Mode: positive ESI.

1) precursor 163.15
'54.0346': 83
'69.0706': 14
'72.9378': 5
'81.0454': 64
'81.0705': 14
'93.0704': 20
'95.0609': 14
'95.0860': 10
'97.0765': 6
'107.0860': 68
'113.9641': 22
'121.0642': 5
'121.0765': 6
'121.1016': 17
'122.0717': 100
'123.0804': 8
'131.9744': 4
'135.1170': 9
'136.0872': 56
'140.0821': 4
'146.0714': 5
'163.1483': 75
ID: Fragments with one fitting formula: 107.0860 C8H11+, 95.0860 C7H11+, 93.0704 C7H9+, 81.0705 C6H9+, 69.0706 C5H9+. RT = 600 s

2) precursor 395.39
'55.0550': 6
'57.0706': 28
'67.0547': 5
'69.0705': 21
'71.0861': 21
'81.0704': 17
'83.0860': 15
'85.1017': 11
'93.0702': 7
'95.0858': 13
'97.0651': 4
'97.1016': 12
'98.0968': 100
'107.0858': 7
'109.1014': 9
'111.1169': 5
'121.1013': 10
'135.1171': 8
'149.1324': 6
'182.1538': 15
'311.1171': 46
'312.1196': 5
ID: Fragments with one fitting formula: 109.1014 C8H13+, 107.0858 C8H11+, 98.0968 C6H12N+, 97.1016 C7H13+, 95.0858 C7H11+, 93.0702 C7H9+, 85.1017 C6H13+, 83.0860 C6H11+, 81.0704 C6H9+, 71.0861 C5H11+, 69.0705 C5H9+, 57.0706 C4H9+, 55.0550 C4H7+. RT = 552 s

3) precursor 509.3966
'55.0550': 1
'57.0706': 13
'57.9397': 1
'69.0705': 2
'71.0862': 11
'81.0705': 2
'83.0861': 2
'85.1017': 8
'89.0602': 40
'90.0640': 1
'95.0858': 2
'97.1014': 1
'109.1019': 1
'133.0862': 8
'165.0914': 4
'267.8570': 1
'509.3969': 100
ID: Fragments with one fitting formula: 89.0602 C4H9O2+, 85.1017 C6H13+, 71.0862 C5H11+, 69.0705 C5H9+, 57.0706 C4H9+. Commonly read as 89.0602 (polyethylene glycol unit), though other structures fit. RT = 537 s

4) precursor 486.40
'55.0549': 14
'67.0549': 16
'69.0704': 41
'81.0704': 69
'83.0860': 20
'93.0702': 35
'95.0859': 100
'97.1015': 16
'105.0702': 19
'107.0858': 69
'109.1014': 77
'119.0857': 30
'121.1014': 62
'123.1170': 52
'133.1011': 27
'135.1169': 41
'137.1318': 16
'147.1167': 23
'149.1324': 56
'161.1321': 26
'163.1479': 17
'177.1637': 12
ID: Fragments with one fitting formula: 163.1479 C12H19+, 119.0857 C9H11+, 109.1014 C8H13+, 107.0858 C8H11+, 105.0702 C8H9+, 97.1015 C7H13+, 95.0859 C7H11+, 93.0702 C7H9+, 83.0860 C6H11+, 81.0704 C6H9+, 69.0704 C5H9+, 67.0549 C5H7+, 55.0549 C4H7+. RT = 544 s

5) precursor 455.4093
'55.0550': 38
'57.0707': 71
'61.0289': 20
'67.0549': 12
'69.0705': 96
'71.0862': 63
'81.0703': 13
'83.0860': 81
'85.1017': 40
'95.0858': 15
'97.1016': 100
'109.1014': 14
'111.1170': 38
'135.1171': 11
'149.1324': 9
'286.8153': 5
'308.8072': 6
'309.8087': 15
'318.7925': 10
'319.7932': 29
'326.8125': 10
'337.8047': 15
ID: Fragments with one fitting formula: 111.1170 C8H15+, 109.1014 C8H13+, 97.1016 C7H13+, 95.0858 C7H11+, 85.1017 C6H13+, 83.0860 C6H11+, 81.0703 C6H9+, 71.0862 C5H11+, 69.0705 C5H9+, 67.0549 C5H7+, 61.0289 C2H5O2+, 57.0707 C4H9+, 55.0550 C4H7+. RT = 573 s

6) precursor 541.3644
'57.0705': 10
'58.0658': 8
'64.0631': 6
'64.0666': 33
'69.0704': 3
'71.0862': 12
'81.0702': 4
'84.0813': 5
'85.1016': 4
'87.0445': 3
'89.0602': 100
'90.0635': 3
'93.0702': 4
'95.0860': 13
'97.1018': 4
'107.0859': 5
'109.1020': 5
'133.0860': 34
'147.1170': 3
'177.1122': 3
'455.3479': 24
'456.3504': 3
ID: Fragments with one fitting formula: 109.1020 C8H13+, 95.0860 C7H11+, 89.0602 C4H9O2+, 71.0862 C5H11+, 58.0658 C3H8N+, 57.0705 C4H9+. Commonly read as 89.0602 (polyethylene glycol unit), though other structures fit. RT = 530 s

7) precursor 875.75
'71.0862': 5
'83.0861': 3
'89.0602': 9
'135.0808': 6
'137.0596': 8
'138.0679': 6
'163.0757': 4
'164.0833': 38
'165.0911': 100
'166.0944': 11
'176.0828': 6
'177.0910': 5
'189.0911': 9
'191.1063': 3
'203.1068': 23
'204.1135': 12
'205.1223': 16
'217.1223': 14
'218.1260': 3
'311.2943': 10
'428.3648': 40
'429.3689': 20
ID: Fragments with one fitting formula: 135.0808 C9H11O+, 89.0602 C4H9O2+, 71.0862 C5H11+. RT = 548 s

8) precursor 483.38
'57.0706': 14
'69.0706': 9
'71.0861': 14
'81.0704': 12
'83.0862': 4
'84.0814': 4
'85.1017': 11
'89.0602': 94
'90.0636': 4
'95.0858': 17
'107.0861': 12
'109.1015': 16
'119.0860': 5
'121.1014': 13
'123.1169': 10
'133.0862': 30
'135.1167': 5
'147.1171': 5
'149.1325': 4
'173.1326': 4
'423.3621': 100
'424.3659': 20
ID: Fragments with one fitting formula: 109.1015 C8H13+, 107.0861 C8H11+, 95.0858 C7H11+, 89.0602 C4H9O2+, 85.1017 C6H13+, 81.0704 C6H9+, 71.0861 C5H11+, 69.0706 C5H9+, 57.0706 C4H9+. Commonly read as 89.0602 (polyethylene glycol unit), though other structures fit. RT = 545 s

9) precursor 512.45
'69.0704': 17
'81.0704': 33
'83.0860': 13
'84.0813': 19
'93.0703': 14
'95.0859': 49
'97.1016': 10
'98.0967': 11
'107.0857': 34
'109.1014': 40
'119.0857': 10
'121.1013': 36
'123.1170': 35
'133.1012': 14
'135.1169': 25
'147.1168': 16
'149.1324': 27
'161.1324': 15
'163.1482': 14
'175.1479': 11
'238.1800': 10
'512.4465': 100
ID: Fragments with one fitting formula: 163.1482 C12H19+, 119.0857 C9H11+, 109.1014 C8H13+, 107.0857 C8H11+, 98.0967 C6H12N+, 97.1016 C7H13+, 95.0859 C7H11+, 93.0703 C7H9+, 84.0813 C5H10N+, 83.0860 C6H11+, 81.0704 C6H9+, 69.0704 C5H9+. Commonly read as 84.0813 (lysine or pipecolate immonium), though other structures fit. RT = 606 s

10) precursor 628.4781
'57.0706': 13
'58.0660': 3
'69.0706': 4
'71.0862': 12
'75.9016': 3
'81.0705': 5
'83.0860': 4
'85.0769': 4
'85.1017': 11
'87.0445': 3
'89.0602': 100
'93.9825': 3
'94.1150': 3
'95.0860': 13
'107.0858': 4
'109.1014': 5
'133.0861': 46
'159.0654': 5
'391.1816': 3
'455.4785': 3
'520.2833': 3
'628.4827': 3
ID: Fragments with one fitting formula: 109.1014 C8H13+, 95.0860 C7H11+, 89.0602 C4H9O2+, 85.1017 C6H13+, 81.0705 C6H9+, 71.0862 C5H11+, 57.0706 C4H9+. Commonly read as 89.0602 (polyethylene glycol unit), though other structures fit. RT = 538 s

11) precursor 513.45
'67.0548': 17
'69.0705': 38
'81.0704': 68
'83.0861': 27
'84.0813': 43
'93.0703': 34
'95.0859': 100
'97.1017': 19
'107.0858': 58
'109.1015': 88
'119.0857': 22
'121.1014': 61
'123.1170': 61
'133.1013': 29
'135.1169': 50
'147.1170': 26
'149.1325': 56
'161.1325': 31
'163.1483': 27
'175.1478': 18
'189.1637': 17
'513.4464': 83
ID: Fragments with one fitting formula: 163.1483 C12H19+, 119.0857 C9H11+, 109.1015 C8H13+, 107.0858 C8H11+, 97.1017 C7H13+, 95.0859 C7H11+, 93.0703 C7H9+, 84.0813 C5H10N+, 83.0861 C6H11+, 81.0704 C6H9+, 69.0705 C5H9+, 67.0548 C5H7+. Commonly read as 84.0813 (lysine or pipecolate immonium), though other structures fit. RT = 607 s

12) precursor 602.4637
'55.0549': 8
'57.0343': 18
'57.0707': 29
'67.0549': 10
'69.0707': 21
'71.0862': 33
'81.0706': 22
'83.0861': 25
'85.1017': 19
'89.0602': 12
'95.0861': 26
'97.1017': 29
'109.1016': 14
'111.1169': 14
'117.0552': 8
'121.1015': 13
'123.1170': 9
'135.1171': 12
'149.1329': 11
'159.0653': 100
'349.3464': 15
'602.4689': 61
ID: Fragments with one fitting formula: 117.0552 C5H9O3+, 111.1169 C8H15+, 109.1016 C8H13+, 97.1017 C7H13+, 95.0861 C7H11+, 89.0602 C4H9O2+, 85.1017 C6H13+, 83.0861 C6H11+, 81.0706 C6H9+, 71.0862 C5H11+, 69.0707 C5H9+, 67.0549 C5H7+, 57.0707 C4H9+, 57.0343 C3H5O+, 55.0549 C4H7+. RT = 539 s

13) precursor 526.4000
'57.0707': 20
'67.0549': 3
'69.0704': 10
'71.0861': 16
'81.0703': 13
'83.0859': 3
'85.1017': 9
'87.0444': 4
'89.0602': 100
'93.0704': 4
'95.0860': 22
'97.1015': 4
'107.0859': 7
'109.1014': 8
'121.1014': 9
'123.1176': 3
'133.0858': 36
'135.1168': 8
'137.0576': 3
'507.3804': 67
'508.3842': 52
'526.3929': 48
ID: Fragments with one fitting formula: 109.1014 C8H13+, 107.0859 C8H11+, 95.0860 C7H11+, 89.0602 C4H9O2+, 85.1017 C6H13+, 81.0703 C6H9+, 71.0861 C5H11+, 69.0704 C5H9+, 57.0707 C4H9+. Commonly read as 89.0602 (polyethylene glycol unit), though other structures fit. RT = 529 s

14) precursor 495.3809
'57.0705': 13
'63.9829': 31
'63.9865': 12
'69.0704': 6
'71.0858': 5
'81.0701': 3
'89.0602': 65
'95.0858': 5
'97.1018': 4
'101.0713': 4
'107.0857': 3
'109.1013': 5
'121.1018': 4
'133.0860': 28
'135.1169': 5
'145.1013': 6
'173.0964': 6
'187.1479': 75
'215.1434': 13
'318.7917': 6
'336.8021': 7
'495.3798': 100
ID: Fragments with one fitting formula: 109.1013 C8H13+, 101.0713 C4H9N2O+, 97.1018 C7H13+, 95.0858 C7H11+, 89.0602 C4H9O2+, 71.0858 C5H11+, 69.0704 C5H9+, 57.0705 C4H9+. Commonly read as 89.0602 (polyethylene glycol unit), though other structures fit. RT = 530 s

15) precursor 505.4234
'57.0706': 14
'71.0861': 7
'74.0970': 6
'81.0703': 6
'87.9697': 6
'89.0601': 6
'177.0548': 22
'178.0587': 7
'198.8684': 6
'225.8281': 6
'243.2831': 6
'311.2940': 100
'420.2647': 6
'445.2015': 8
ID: Fragments with one fitting formula: 89.0601 C4H9O2+, 81.0703 C6H9+, 74.0970 C4H12N+, 71.0861 C5H11+, 57.0706 C4H9+. RT = 613 s

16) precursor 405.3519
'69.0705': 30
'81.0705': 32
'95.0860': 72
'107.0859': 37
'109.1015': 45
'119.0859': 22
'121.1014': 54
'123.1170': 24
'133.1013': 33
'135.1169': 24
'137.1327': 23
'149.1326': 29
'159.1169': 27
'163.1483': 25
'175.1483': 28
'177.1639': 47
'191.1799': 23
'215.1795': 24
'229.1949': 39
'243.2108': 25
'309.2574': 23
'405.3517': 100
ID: Fragments with one fitting formula: 163.1483 C12H19+, 137.1327 C10H17+, 119.0859 C9H11+, 109.1015 C8H13+, 107.0859 C8H11+, 95.0860 C7H11+, 81.0705 C6H9+, 69.0705 C5H9+. RT = 565 s

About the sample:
Organism: Euphorbiaceae
Mass spectrometer: Q-Exactive Plus
Study design: Crude ethyl acetate extracts of many endemic New Caledonian Euphorbiaceae plant specimens were profiled by untargeted LC-MS/MS for biodiversity and natural product discovery. Each run is a different specimen extract.
Preparation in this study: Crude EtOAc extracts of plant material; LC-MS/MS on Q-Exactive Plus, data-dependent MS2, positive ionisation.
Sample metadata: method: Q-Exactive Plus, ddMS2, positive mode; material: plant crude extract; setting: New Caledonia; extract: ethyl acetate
Project: New Caledonian Euphorbiaceae part2
